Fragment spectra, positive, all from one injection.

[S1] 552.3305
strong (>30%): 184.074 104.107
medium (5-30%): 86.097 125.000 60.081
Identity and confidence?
Tentatively the lipid LPC 18:2;O2 (C26H50NO9P, [M+H]+). Estimated probability 0.91. Elutes at 563 s.
Peak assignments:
  60.081: C3H10N+
  86.097: C5H12N+
  104.107: C5H14NO+
  125.000: C2H6O4P+
  184.074: C5H15NO4P+

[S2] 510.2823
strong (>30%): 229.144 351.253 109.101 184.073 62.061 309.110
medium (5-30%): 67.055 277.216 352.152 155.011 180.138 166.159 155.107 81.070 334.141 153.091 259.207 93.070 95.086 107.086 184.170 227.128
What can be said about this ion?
Best ion formula, uncertain: C23H45NO9P+. Estimated probability 0.69. Elutes at 563 s.
Peak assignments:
  62.061: C2H8NO+
  67.055: C5H7+
  81.070: C6H9+
  93.070: C7H9+
  95.086: C7H11+
  107.086: C8H11+
  109.101: C8H13+
  153.091: C9H13O2+
  155.011: C3H8O5P+
  155.107: C9H15O2+
  166.159: C11H20N+
  180.138: C11H18NO+
  184.073: C5H15NO4P+
  184.170: C11H22NO+
  227.128: C12H19O4+
  229.144: C12H21O4+
  259.207: C18H27O+
  277.216: C18H29O2+
  309.110: C12H22O7P+
  334.141: C14H25NO6P+
  351.253: C21H35O4+
  352.152: C14H27NO7P+

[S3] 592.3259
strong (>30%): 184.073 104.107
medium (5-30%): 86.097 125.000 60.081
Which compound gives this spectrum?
[M+H]+ of C28H50NO10P; a weak lead is 2-(prostaglandin H2)-glycero-3-phosphocholine, CCCCCC(O)C=CC1C2CC(OO2)C1CC=CCCCC(=O)OC(CO)COP(=O)([O-])OCC[N+](C)(C)C or something close to it. Likely class: Fatty Acyls. Estimated probability 0.51. Elutes at 564 s.
Peak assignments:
  60.081: C3H10N+
  86.097: C5H12N+
  104.107: C5H14NO+
  125.000: C2H6O4P+
  184.073: C5H15NO4P+
Chance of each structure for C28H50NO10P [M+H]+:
  2-(prostaglandin H2)-glycero-3-phosphocholine, CCCCCC(O)C=CC1C2CC(OO2)C1CC=CCCCC(=O)OC(CO)COP(=O)([O-])OCC[N+](C)(C)C, p=0.16
  2-(prostaglandin E2)-glycero-3-phosphocholine, CCCCCC(O)C=CC1C(O)CC(=O)C1CC=CCCCC(=O)OC(CO)COP(=O)([O-])OCC[N+](C)(C)C, p=0.12
  something else, p=0.72

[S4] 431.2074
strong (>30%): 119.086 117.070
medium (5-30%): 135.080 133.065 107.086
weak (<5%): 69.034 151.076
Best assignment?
Best ion formula, uncertain: C24H31O7+. Estimated probability 0.63. Elutes at 566 s.
Peak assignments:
  107.086: C8H11+
  117.070: C9H9+
  119.086: C9H11+
  133.065: C9H9O+
  135.080: C9H11O+

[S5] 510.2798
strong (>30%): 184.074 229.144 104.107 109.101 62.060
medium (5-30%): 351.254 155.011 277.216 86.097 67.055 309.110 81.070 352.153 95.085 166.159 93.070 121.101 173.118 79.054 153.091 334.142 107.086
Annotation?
By mass alone: 173.118 C9H17O3+, 166.159 C11H20N+, 121.101 C9H13+, 109.101 C8H13+, 107.086 C8H11+, 104.107 C5H14NO+, 95.085 C7H11+, 93.070 C7H9+, 86.097 C5H12N+, 81.070 C6H9+, 79.054 C6H7+, 67.055 C5H7+, 62.060 C2H8NO+. Elutes at 566 s.

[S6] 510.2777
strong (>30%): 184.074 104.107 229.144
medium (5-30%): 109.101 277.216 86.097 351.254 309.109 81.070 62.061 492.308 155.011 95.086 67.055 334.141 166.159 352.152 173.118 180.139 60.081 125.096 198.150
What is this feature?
By mass alone: 173.118 C9H17O3+, 166.159 C11H20N+, 125.096 C8H13O+, 109.101 C8H13+, 104.107 C5H14NO+, 95.086 C7H11+, 86.097 C5H12N+, 81.070 C6H9+, 67.055 C5H7+, 62.061 C2H8NO+, 60.081 C3H10N+. Elutes at 566 s.

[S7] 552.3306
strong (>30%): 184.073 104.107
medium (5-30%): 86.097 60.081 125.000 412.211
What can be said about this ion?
Tentatively the lipid LPC 18:2;O2 (C26H50NO9P, [M+H]+). Estimated probability 0.91. Elutes at 568 s.
Peak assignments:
  60.081: C3H10N+
  86.097: C5H12N+
  104.107: C5H14NO+
  125.000: C2H6O4P+
  184.073: C5H15NO4P+
  412.211: C17H35NO8P+

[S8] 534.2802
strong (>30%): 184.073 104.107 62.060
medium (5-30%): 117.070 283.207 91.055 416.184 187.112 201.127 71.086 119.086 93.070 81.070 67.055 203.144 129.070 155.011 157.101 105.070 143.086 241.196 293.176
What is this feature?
By mass alone: 157.101 C12H13+, 143.086 C11H11+, 129.070 C10H9+, 119.086 C9H11+, 117.070 C9H9+, 105.070 C8H9+, 104.107 C5H14NO+, 93.070 C7H9+, 91.055 C7H7+, 81.070 C6H9+, 71.086 C5H11+, 67.055 C5H7+, 62.060 C2H8NO+. Elutes at 569 s.

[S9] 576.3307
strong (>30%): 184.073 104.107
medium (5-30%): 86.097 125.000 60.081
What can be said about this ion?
C28H51NO9P+; most likely C28H50NO9P as [M+H]+. No structure assigned. Likely class: Glycerophospholipids. Estimated probability 0.98. Elutes at 573 s.
Peak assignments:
  60.081: C3H10N+
  86.097: C5H12N+
  104.107: C5H14NO+
  125.000: C2H6O4P+
  184.073: C5H15NO4P+

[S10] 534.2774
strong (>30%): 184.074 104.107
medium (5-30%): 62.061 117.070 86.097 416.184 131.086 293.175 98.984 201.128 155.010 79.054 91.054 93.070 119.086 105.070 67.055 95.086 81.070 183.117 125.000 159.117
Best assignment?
By mass alone: 159.117 C12H15+, 131.086 C10H11+, 119.086 C9H11+, 117.070 C9H9+, 105.070 C8H9+, 104.107 C5H14NO+, 95.086 C7H11+, 93.070 C7H9+, 91.054 C7H7+, 86.097 C5H12N+, 81.070 C6H9+, 79.054 C6H7+, 67.055 C5H7+, 62.061 C2H8NO+. Elutes at 574 s.

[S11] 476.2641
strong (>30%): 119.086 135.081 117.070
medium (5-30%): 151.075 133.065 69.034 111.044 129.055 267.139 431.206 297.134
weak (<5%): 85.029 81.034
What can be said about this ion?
Best ion formula, uncertain: C26H38NO7+. Estimated probability 0.61. Elutes at 575 s.
Peak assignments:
  69.034: C4H5O+
  111.044: C6H7O2+
  117.070: C9H9+
  119.086: C9H11+
  129.055: C6H9O3+
  133.065: C9H9O+
  135.081: C9H11O+
  151.075: C9H11O2+
  267.139: C18H19O2+
  297.134: C15H21O6+
  431.206: C24H31O7+ loss of C2H7N

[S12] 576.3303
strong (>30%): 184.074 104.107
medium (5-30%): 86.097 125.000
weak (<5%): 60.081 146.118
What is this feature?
C28H51NO9P+; most likely C28H50NO9P as [M+H]+. No structure assigned. Estimated probability 0.98. Elutes at 578 s.
Peak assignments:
  60.081: C3H10N+
  86.097: C5H12N+
  104.107: C5H14NO+
  125.000: C2H6O4P+
  184.074: C5H15NO4P+

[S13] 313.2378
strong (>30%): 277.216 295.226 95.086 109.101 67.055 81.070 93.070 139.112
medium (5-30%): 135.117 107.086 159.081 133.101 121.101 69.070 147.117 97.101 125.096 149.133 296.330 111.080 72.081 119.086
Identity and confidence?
Losses from the precursor: H2O to 295.226, 2 H2O to 277.216. By mass alone: 149.133 C11H17+, 139.112 C9H15O+, 135.117 C10H15+, 121.101 C9H13+, 111.080 C7H11O+, 109.101 C8H13+, 107.086 C8H11+, 97.101 C7H13+, 95.086 C7H11+, 93.070 C7H9+, 81.070 C6H9+, 72.081 C4H10N+, 69.070 C5H9+, 67.055 C5H7+. Elutes at 582 s.

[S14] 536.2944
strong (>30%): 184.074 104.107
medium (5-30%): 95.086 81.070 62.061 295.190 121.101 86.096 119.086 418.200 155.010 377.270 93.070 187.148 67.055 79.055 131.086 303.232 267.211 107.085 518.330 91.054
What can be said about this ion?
By mass alone: 131.086 C10H11+, 121.101 C9H13+, 119.086 C9H11+, 107.085 C8H11+, 104.107 C5H14NO+, 95.086 C7H11+, 93.070 C7H9+, 91.054 C7H7+, 86.096 C5H12N+, 81.070 C6H9+, 79.055 C6H7+, 67.055 C5H7+, 62.061 C2H8NO+. Candidate ion formulas, none certain: C25H43N3NaO8+, score 0.20. Elutes at 586 s.

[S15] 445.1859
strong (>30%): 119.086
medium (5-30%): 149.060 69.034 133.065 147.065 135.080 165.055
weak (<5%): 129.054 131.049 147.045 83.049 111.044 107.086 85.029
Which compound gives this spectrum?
C24H29O8+; most likely C24H28O8 as [M+H]+. No structure assigned. Estimated probability 0.75. Elutes at 587 s.
Peak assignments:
  69.034: C4H5O+
  119.086: C9H11+
  129.054: C6H9O3+
  131.049: C9H7O+
  133.065: C9H9O+
  135.080: C9H11O+
  147.045: C9H7O2+
  147.065: C6H11O4+
  149.060: C9H9O2+
  165.055: C9H9O3+

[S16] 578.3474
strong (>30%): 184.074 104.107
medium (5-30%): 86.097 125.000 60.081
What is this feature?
Likely the lipid PC 20:2;O (C28H52NO9P, [M+H]+). Estimated probability 0.83. Elutes at 588 s.
Peak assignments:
  60.081: C3H10N+
  86.097: C5H12N+
  104.107: C5H14NO+
  125.000: C2H6O4P+
  184.074: C5H15NO4P+

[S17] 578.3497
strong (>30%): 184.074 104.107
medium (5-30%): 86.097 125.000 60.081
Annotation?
By mass alone: 104.107 C5H14NO+, 86.097 C5H12N+, 60.081 C3H10N+. Candidate ion formulas, none certain: C35H48NO6+, score 0.16. Elutes at 589 s.

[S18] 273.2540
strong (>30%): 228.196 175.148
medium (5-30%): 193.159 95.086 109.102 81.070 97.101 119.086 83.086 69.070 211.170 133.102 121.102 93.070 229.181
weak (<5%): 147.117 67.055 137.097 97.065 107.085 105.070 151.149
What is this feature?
Losses from the precursor: C2H7N to 228.196. By mass alone: 109.102 C8H13+, 97.101 C7H13+, 95.086 C7H11+, 83.086 C6H11+, 81.070 C6H9+, 69.070 C5H9+. Candidate ion formulas, none certain: C15H33N2O2+, score 0.19. Elutes at 591 s.

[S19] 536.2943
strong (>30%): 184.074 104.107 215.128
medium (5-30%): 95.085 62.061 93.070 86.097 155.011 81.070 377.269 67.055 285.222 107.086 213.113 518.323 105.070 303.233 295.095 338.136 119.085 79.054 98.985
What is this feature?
By mass alone: 119.085 C9H11+, 107.086 C8H11+, 105.070 C8H9+, 104.107 C5H14NO+, 95.085 C7H11+, 93.070 C7H9+, 86.097 C5H12N+, 81.070 C6H9+, 79.054 C6H7+, 67.055 C5H7+, 62.061 C2H8NO+. Candidate ion formulas, none certain: C25H43N3NaO8+, score 0.26. Elutes at 591 s.

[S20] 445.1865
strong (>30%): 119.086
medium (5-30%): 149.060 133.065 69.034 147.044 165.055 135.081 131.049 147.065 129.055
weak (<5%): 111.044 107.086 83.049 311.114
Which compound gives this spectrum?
C24H29O8+; most likely C24H28O8 as [M+H]+. No structure assigned. Estimated probability 0.75. Elutes at 592 s.
Peak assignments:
  69.034: C4H5O+
  107.086: C8H11+
  111.044: C6H7O2+
  119.086: C9H11+
  129.055: C6H9O3+
  131.049: C9H7O+
  133.065: C9H9O+
  135.081: C9H11O+
  147.044: C9H7O2+
  147.065: C6H11O4+
  149.060: C9H9O2+
  165.055: C9H9O3+

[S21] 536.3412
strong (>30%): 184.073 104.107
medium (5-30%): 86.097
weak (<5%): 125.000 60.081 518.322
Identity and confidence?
By mass alone: 104.107 C5H14NO+, 86.097 C5H12N+. Candidate ion formulas, none certain: C24H51NNaO10+, score 0.40. Elutes at 600 s.

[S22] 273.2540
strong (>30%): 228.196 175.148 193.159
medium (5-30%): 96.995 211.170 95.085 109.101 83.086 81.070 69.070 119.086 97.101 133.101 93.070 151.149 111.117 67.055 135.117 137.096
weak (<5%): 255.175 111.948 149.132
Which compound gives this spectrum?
Losses from the precursor: C2H7N to 228.196. By mass alone: 111.117 C8H15+, 109.101 C8H13+, 97.101 C7H13+, 95.085 C7H11+, 83.086 C6H11+, 81.070 C6H9+, 69.070 C5H9+, 67.055 C5H7+. Candidate ion formulas, none certain: C15H33N2O2+, score 0.11. Elutes at 601 s.

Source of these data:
Source given for the study: 818|Bacteroides thetaiotaomicron
Acquired on: Q Exactive
Study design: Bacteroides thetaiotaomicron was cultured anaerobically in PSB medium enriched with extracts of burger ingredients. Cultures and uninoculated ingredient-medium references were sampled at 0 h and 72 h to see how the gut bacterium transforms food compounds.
Medium: PSB
Method: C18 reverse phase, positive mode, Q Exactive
Treatment: Beef extract
Extract: C18 SPE, methanol-water (1:1)
Time: 0 h
Study: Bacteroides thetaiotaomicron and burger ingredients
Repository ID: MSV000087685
